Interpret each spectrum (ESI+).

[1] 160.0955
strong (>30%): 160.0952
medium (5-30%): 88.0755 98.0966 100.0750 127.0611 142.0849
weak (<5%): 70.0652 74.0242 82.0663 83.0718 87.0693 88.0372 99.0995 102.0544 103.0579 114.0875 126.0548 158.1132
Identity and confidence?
Losses from the precursor: H2O to 142.0849, C2H4O2 to 100.0750. Fragments with one fitting formula: 102.0544 C4H8NO2+, 98.0966 C6H12N+, 88.0755 C4H10NO+, 70.0652 C4H8N+. Eluted at 17 s.

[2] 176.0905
strong (>30%): 84.0438 [C4H6NO+]
medium (5-30%): 68.9973 [C3HO2+] 85.0280 [C4H5O2+] 87.0064 [C3H3O3+] 111.0057 139.0029
weak (<5%): 130.0493 [C5H8NO3+]
Identity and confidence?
[M+H]+ of C7H13NO4; best candidate, uncertain: Poly(gamma-ethyl L-glutamate), CCOC(=O)CCC(N)C(=O)O. Likely class: Carboxylic acids and derivatives. Eluted at 23 s.
Structure candidates for C7H13NO4 [M+H]+, most likely first: Poly(gamma-ethyl L-glutamate), CCOC(=O)CCC(N)C(=O)O 68%; 4-amino-5-ethoxy-5-oxopentanoic acid, CCOC(=O)C(N)CCC(=O)O 5%; something else 27%

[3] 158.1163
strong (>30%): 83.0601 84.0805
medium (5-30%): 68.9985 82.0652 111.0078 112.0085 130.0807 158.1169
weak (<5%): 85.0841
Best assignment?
Fragments with one fitting formula: 84.0805 C5H10N+, 83.0601 C4H7N2+, 82.0652 C5H8N+. Eluted at 25 s.

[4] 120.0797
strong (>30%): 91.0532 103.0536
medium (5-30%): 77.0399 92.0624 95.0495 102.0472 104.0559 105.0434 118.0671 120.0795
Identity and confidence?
Losses from the precursor: NH3 to 103.0536. Fragments with one fitting formula: 103.0536 C8H7+, 91.0532 C7H7+. Eluted at 31 s.

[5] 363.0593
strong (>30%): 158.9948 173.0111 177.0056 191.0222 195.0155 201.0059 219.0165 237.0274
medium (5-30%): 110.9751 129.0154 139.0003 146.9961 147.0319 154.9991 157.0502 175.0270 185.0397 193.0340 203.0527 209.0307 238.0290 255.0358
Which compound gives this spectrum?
Likely metal adduct ion. A better scan would help confirm this. Eluted at 42 s.

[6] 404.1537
strong (>30%): 404.1507 [C15H27NNaO10+ (precursor)]
medium (5-30%): 213.0736 [C10H13O5+] 215.0169 [C8H7O7+] 242.0981 [C9H17NNaO5+] 245.1028 [C14H15NO3+•] 287.1079 [C11H20NaO7+]
Annotation?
C15H27NNaO10+; most likely C15H27NO10 as [M+Na]+. No structure assigned. A better scan would help confirm this. Eluted at 45 s.
Structure candidates for C15H27NO10 [M+Na]+, most likely first: CC(C)(COC1OC(CO)C(O)C(O)C1O)C(O)C(=O)NCCC(=O)O 15%; something else 85%

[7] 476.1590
strong (>30%): 161.0582 [C10H9O2+] 193.0843 [C11H13O3+]
medium (5-30%): 105.0696 [C8H9+] 133.0631 [C9H9O+] 162.0618 194.0887
weak (<5%): 134.0677 195.0897
Identity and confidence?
Tentative composition C20H30NO10S+. Eluted at 110 s.

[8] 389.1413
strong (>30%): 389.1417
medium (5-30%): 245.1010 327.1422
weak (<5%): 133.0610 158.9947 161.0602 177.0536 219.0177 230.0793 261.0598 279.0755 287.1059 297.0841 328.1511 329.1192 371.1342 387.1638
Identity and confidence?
Tentative composition C15H26NaO10+. A better scan would help confirm this. Eluted at 167 s.

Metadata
Source given for the study: food metagenome
Instrument: maXis
Extract: ethanol
Material: food and beverage
Method: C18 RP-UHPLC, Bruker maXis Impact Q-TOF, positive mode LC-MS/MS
Dataset: Global Foodomics dataset 3500
Accession: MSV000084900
